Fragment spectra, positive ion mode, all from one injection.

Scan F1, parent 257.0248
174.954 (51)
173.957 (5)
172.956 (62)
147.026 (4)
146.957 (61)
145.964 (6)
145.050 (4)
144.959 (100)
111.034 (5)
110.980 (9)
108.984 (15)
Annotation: Reads as inorganic or metal-containing ion. Estimated probability 0.80. Retention 27.9 min.

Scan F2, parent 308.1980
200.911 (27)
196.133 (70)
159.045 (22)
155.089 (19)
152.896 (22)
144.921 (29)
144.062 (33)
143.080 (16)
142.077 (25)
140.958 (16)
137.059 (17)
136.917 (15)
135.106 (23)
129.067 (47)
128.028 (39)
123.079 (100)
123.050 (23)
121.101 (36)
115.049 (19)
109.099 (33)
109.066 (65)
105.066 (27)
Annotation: Fragments with one fitting formula: 121.101 C9H13+, 105.066 C3H9N2O2+. Retention 27.6 min.

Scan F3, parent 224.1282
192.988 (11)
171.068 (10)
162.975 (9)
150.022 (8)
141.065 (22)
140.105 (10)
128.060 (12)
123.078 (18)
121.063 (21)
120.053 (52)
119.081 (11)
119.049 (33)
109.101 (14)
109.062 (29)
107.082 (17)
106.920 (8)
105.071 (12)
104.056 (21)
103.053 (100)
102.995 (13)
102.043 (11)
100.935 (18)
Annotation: Tentative composition C12H18NO3+. Much of the strong signal is not assigned to this ion. Retention 27.9 min.

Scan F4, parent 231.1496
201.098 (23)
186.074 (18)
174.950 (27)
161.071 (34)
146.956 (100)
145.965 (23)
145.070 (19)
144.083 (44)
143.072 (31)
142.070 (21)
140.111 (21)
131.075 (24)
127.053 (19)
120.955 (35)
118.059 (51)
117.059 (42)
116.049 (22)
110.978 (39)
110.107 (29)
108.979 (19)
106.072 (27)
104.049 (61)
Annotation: Fragments with one fitting formula: 116.049 C8H6N+, 104.049 C7H6N+. Retention 28.0 min.

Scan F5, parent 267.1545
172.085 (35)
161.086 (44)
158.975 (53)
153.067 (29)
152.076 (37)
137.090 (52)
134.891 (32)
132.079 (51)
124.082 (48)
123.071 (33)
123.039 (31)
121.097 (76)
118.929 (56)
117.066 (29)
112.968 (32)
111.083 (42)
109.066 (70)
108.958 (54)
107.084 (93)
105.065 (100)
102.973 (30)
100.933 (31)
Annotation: Precursor loses C6H10O4 to 121.097. Fragments with one fitting formula: 121.097 C4H13N2O2+, 117.066 C4H9N2O2+. Retention 27.5 min.

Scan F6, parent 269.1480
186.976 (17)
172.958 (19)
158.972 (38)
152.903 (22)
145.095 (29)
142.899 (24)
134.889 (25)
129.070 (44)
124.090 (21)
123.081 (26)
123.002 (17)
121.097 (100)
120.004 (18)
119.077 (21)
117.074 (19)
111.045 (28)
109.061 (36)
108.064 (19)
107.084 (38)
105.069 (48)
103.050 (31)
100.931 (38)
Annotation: Fragments with one fitting formula: 121.097 C4H13N2O2+, 103.050 C3H7N2O2+. Retention 27.7 min.

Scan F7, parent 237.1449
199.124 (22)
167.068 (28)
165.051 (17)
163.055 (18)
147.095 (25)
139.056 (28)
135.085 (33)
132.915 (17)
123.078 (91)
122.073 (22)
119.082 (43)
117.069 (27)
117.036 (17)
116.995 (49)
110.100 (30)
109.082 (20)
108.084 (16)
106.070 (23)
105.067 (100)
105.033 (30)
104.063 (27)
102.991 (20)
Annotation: Fragments with one fitting formula: 119.082 C4H11N2O2+. Retention 27.5 min.

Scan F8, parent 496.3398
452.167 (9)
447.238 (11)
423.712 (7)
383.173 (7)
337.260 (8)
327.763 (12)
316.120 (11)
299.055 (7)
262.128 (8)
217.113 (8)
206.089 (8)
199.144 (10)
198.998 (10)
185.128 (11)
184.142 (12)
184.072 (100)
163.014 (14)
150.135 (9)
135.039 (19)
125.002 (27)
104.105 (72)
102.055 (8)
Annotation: Ion formula C24H51NO7P+; adduct and structure open. Much of the strong signal is not assigned to this ion. Retention 27.5 min.

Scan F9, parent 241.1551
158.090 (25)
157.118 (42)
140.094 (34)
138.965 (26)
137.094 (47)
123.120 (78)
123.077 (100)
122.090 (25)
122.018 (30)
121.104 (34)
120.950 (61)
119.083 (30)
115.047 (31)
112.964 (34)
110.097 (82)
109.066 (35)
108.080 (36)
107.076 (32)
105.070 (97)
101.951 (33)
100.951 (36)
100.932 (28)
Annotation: Tentative composition C12H21N2O3+. A better scan would help confirm this. Much of the strong signal is not assigned to this ion. Retention 27.9 min.

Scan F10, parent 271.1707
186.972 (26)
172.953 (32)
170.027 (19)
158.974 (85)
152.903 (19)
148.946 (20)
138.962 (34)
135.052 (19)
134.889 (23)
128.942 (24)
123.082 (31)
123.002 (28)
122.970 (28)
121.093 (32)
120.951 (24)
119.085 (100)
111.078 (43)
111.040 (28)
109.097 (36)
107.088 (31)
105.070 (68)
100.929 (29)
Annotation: Fragments with one fitting formula: 105.070 C8H9+. Retention 27.9 min.

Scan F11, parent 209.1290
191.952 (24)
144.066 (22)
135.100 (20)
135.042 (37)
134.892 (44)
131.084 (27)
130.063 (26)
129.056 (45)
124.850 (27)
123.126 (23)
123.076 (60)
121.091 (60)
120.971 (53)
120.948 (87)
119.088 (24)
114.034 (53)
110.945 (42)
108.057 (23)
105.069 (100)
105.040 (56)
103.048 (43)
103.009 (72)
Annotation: Tentative composition C11H17N2O2+. A better scan would help confirm this. Much of the strong signal is not assigned to this ion. Retention 28.0 min.

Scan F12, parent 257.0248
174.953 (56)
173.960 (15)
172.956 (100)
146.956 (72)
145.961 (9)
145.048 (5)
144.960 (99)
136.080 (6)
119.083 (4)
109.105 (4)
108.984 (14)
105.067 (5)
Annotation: Reads as inorganic or metal-containing ion. Estimated probability 0.80. Retention 27.4 min.

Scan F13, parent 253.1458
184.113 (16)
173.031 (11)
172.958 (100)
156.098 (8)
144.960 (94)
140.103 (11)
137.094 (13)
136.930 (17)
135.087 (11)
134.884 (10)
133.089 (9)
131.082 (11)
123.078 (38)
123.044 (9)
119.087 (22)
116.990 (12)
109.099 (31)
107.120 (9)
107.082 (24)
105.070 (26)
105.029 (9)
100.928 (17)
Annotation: Fragments with one fitting formula: 105.070 C8H9+. Retention 28.0 min.

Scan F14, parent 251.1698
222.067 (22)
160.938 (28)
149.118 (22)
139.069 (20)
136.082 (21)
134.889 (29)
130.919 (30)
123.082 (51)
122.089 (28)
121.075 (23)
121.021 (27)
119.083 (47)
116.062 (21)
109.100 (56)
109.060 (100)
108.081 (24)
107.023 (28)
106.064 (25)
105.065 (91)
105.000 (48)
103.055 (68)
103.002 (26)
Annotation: Fragments with one fitting formula: 149.118 C7H17O3+. Retention 27.8 min.

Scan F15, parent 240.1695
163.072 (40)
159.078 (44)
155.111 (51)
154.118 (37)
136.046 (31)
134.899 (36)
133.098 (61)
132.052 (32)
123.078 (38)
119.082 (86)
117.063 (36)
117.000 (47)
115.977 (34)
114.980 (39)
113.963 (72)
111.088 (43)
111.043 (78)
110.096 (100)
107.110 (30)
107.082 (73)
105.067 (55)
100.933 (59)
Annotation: Fragments with one fitting formula: 110.096 C7H12N+. Retention 27.7 min.

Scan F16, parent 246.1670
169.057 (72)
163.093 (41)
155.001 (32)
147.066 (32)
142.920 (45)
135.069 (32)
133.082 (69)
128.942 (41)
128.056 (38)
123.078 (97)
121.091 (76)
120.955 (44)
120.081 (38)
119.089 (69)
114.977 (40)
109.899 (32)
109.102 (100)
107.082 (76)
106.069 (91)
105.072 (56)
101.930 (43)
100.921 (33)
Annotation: No annotation. Retention 27.6 min.

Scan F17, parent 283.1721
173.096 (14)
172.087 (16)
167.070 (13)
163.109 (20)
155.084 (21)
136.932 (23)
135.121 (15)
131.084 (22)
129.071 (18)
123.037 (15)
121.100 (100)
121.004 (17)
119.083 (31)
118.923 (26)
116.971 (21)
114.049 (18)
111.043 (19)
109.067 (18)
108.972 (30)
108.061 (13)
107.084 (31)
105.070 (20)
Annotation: Fragments with one fitting formula: 105.070 C8H9+. Retention 27.8 min.

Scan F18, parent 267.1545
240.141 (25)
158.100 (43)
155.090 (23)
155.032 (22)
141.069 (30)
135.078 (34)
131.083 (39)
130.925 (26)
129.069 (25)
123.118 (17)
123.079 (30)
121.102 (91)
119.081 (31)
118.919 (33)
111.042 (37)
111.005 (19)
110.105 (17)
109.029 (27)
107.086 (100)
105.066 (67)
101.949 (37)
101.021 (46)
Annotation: Fragments with one fitting formula: 121.102 C9H13+, 105.066 C3H9N2O2+. Retention 28.0 min.

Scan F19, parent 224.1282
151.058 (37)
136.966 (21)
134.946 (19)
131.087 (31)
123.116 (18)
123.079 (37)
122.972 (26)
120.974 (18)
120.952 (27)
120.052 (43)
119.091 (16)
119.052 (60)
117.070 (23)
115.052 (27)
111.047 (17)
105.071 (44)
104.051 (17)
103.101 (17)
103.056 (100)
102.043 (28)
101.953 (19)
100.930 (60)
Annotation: Tentative composition C12H18NO3+. Much of the strong signal is not assigned to this ion. Retention 27.4 min.

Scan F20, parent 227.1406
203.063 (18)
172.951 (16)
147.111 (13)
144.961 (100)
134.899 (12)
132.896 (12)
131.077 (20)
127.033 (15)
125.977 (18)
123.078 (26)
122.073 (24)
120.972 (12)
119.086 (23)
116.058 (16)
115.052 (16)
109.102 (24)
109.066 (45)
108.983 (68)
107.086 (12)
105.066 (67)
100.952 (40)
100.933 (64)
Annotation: Fragments with one fitting formula: 119.086 C9H11+, 105.066 C3H9N2O2+. Retention 27.8 min.

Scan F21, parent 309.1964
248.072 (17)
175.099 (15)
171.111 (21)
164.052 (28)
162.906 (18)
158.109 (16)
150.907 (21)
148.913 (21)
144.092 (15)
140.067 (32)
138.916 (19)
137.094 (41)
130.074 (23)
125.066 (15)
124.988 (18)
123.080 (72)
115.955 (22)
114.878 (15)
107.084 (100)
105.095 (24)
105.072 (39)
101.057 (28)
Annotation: No confident match or formula. Retention 27.8 min.

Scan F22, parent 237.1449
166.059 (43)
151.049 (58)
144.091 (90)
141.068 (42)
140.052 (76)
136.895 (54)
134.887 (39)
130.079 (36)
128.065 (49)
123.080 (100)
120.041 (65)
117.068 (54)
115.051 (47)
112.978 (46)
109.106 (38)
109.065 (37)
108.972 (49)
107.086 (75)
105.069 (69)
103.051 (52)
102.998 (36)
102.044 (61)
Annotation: Unassigned. Retention 28.0 min.

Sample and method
Listed for the study as a whole: rat, mouse
MS platform: 6530 QTOF/MS
Preparation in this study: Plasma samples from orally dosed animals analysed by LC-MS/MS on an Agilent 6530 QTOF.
Time: 2 h
Material: plasma
Dataset: sildenafil oral dosing in vivo data at rat, mouse
